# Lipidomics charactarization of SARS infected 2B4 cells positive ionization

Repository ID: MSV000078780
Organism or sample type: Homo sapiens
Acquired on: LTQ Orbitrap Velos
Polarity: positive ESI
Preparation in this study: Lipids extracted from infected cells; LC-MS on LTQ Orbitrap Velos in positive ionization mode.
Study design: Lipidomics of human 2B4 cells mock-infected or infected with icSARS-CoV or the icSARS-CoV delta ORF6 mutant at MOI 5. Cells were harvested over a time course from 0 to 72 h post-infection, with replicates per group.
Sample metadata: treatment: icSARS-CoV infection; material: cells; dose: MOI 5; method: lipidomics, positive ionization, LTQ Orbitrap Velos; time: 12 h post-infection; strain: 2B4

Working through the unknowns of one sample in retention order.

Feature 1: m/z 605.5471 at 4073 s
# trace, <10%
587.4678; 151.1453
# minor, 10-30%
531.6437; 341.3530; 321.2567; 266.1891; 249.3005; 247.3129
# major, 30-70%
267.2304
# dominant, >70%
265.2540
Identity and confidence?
Ion formula probably C39H73O4+.

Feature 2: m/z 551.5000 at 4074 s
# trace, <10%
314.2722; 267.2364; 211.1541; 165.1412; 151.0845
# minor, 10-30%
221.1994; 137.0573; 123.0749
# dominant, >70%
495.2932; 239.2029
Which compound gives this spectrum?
Composition C35H67O4+; not identified further. A better scan would help confirm this.

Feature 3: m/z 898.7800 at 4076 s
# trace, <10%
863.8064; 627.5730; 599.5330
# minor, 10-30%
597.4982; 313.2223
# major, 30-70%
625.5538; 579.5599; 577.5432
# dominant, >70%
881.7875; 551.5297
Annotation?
Composition C57H104NO6+; not identified further. A better scan would help confirm this.

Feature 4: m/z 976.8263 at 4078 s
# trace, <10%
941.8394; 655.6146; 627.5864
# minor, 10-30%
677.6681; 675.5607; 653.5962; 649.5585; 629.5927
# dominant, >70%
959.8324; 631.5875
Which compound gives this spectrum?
Composition C63H110NO6+; not identified further. A better scan would help confirm this. Estimated probability 0.94.
Peak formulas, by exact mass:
  655.6146 = C48H79+
  653.5962 = C48H77+
  649.5585 = C40H75NO5+•
  631.5875 = C41H77NO3+•

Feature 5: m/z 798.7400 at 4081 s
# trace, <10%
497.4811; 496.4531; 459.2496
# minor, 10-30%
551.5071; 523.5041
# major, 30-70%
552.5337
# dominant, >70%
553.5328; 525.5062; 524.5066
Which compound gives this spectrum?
Ion formula probably C49H98NO6+. What was isolated is the M+2 isotope of that ion.

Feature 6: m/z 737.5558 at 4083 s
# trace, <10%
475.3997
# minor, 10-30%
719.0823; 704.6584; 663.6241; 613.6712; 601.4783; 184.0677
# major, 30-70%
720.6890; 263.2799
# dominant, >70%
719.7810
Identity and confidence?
Ion formula probably C42H78N2O6P+. A better scan would help confirm this. Much of the strong signal is not assigned to this ion.

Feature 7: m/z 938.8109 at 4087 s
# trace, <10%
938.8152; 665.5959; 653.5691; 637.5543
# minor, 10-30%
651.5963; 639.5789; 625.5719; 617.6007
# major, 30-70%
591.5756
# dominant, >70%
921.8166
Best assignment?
Composition C60H108NO6+; not identified further. A better scan would help confirm this.

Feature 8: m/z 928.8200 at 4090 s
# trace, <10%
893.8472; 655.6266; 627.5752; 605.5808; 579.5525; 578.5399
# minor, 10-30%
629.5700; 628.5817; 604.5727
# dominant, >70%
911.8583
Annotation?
Ion formula probably C59H108NO6+. What was isolated is the M+2 isotope of that ion.

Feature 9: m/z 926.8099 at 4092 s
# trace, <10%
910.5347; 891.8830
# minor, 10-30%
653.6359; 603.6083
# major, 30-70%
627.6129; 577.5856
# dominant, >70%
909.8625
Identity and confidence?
Ion formula probably C59H108NO6+. A better scan would help confirm this. Much of the strong signal is not assigned to this ion.

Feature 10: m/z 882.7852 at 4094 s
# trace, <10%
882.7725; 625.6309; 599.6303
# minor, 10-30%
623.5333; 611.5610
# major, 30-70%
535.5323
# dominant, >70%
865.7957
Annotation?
Ion formula probably C57H104NO5+. A better scan would help confirm this.

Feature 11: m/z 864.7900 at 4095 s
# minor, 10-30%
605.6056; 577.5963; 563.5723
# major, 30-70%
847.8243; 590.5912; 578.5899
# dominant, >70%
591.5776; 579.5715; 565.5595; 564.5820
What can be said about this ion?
Ion formula probably C54H104NO6+. What was isolated is the M+2 isotope of that ion.

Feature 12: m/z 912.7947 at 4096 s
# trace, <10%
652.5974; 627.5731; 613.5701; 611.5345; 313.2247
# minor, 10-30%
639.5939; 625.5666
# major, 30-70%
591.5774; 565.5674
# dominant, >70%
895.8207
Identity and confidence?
Ion formula probably C58H106NO6+.

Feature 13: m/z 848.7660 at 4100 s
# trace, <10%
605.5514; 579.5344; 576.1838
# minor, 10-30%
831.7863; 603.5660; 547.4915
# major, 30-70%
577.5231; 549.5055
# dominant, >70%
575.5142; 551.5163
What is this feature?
Ion formula probably C53H102NO6+. A better scan would help confirm this.

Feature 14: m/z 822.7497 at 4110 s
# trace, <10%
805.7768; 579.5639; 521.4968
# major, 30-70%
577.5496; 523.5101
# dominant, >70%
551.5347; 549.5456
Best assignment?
Ion formula probably C51H100NO6+.

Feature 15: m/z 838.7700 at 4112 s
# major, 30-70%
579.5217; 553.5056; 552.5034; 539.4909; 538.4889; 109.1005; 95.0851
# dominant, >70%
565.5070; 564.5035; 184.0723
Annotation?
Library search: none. No confident formula. By mass alone: 109.1005 C8H13+, 95.0851 C7H11+.

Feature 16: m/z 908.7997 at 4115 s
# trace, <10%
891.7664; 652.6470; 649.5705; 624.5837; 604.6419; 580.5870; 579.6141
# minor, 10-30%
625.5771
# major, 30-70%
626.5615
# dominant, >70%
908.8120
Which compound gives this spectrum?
Ion formula probably C59H106NO5+. A better scan would help confirm this. Estimated probability 0.67.
Peak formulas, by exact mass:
  908.8120 = C59H106NO5+ (precursor)
  626.5615 = C42H74O3+•
  625.5771 = C42H75NO2+•

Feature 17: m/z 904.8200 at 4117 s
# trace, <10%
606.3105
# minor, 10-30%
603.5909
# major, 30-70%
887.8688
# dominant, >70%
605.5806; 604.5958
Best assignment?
Composition C57H108NO6+; not identified further. What was isolated is the M+2 isotope of that ion.

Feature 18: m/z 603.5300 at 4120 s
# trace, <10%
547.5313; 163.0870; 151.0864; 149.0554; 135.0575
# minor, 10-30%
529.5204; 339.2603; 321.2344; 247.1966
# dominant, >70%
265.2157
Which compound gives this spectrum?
Ion formula probably C39H71O4+. A better scan would help confirm this. Estimated probability 0.79.
Peak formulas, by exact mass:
  265.2157 = C17H29O2+

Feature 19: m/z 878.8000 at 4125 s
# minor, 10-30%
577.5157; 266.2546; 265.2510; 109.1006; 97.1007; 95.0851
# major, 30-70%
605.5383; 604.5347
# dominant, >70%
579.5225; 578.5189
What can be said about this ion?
Ion formula probably C55H106NO6+. What was isolated is the M+2 isotope of that ion.

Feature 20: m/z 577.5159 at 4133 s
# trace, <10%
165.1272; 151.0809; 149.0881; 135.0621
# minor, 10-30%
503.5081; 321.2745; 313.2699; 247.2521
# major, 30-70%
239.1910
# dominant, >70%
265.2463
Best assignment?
Composition C37H69O4+; not identified further. A better scan would help confirm this. Much of the strong signal is not assigned to this ion.

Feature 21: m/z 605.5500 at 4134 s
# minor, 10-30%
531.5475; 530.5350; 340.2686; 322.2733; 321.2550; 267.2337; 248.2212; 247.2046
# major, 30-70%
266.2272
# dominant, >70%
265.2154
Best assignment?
Ion C39H73O4+, likely [M+H-H2O]+ of C39H74O5; structure open. A better scan would help confirm this. Estimated probability 0.72.
Peak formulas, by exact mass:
  531.5475 = C37H71O+ loss of C2H2O3
  321.2550 = C24H33+
  265.2154 = C17H29O2+
  247.2046 = C17H27O+

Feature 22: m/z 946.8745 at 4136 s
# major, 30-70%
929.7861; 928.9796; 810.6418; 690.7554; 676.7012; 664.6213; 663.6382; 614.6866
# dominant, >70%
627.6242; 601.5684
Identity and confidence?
Ion formula probably C60H116NO6+.

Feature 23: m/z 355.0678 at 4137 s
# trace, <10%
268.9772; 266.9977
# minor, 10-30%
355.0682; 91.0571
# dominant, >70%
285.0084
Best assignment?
Likely siloxane background ion. Estimated probability 0.95.

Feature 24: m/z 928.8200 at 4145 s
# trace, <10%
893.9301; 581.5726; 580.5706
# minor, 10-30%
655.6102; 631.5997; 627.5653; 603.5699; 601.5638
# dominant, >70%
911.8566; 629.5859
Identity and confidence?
Ion formula probably C59H108NO6+. What was isolated is the M+2 isotope of that ion.

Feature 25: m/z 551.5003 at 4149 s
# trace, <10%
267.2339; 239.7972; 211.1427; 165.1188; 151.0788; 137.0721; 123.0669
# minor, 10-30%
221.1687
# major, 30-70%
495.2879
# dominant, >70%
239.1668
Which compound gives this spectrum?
Composition C35H67O4+; not identified further. A better scan would help confirm this.

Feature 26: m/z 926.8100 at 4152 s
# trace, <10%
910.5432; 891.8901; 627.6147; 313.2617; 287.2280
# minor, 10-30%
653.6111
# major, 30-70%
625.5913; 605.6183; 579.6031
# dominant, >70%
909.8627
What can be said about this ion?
Ion formula probably C59H108NO6+.

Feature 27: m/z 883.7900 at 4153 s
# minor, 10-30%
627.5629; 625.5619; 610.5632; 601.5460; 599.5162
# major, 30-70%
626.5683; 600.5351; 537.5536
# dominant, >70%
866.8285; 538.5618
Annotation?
Ion formula probably C57H104NO5+. What was isolated is the M+1 isotope of that ion.

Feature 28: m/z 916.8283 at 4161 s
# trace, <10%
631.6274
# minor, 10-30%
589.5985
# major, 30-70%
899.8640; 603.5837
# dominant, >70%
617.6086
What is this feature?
Composition C58H110NO6+; not identified further. Class: Glycerolipids. A better scan would help confirm this. Estimated probability 0.94.

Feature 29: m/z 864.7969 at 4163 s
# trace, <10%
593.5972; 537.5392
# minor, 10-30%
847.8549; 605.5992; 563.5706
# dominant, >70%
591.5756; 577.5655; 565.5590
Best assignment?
Ion formula probably C54H106NO6+. A better scan would help confirm this.

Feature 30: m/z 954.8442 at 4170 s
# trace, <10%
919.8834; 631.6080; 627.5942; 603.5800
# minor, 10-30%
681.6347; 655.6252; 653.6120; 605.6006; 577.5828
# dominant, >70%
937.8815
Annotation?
Composition C61H112NO6+; not identified further. A better scan would help confirm this. Much of the strong signal is not assigned to this ion.

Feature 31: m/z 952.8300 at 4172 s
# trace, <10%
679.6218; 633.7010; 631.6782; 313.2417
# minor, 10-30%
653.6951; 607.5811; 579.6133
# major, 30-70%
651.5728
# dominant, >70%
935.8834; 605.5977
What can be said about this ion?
Ion formula probably C61H110NO6+. A better scan would help confirm this.

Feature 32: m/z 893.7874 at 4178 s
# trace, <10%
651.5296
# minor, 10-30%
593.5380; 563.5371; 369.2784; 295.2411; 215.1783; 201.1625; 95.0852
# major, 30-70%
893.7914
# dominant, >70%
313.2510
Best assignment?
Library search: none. No confident formula. By mass alone: 95.0852 C7H11+.

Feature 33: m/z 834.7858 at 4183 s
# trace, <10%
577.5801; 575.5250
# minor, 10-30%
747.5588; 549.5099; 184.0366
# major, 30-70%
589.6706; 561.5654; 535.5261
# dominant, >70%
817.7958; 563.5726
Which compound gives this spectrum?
Ion formula probably C53H104NO5+.

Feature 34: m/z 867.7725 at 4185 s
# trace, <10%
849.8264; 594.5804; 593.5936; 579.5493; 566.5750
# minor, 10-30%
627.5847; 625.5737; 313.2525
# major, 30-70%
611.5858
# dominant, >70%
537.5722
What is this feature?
Ion formula probably C57H103O5+. A better scan would help confirm this. Much of the strong signal is not assigned to this ion.
